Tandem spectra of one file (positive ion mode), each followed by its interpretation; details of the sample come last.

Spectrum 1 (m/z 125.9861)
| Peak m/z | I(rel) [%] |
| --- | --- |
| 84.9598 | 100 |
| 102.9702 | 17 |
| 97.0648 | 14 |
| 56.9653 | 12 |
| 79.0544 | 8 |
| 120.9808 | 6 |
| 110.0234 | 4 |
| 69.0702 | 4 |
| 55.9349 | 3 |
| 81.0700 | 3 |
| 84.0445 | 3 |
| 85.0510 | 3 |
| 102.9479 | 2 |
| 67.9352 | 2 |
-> Reads as calcium adduct ion (CaC3H4NO2+). (p = 0.65). RT = 36 s

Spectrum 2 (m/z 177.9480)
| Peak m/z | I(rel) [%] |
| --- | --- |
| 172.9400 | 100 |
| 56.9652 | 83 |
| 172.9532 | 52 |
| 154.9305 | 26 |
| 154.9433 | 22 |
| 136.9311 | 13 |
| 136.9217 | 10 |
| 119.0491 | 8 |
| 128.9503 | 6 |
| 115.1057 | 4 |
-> Likely inorganic or metal-containing ion. (p = 0.80). RT = 36 s

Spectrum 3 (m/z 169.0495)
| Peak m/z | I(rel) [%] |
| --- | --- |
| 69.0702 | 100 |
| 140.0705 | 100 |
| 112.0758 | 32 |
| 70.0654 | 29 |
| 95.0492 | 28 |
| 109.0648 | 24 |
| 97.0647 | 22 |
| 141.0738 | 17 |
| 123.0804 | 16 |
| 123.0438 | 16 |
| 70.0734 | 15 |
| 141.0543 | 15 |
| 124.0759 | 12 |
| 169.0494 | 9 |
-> Precursor loses CO to 141.0543, CH2O2 to 123.0438, C2H2O3 to 95.0492. By mass alone: 141.0543 C7H9O3+, 123.0438 C7H7O2+, 109.0648 C7H9O+, 97.0647 C6H9O+, 95.0492 C6H7O+. RT = 36 s

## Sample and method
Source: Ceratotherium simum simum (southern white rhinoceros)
Instrument: Q Exactive
Latitude and longitude as deposited: 32.88 N, 117.23 W
Health: healthy
Extract: methanol-water (1:1)
Setting: zoo
Method: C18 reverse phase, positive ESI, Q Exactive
Sex: female
Material: feces
Title: SD Zoo - Rhino fecal samples 2019
Accession: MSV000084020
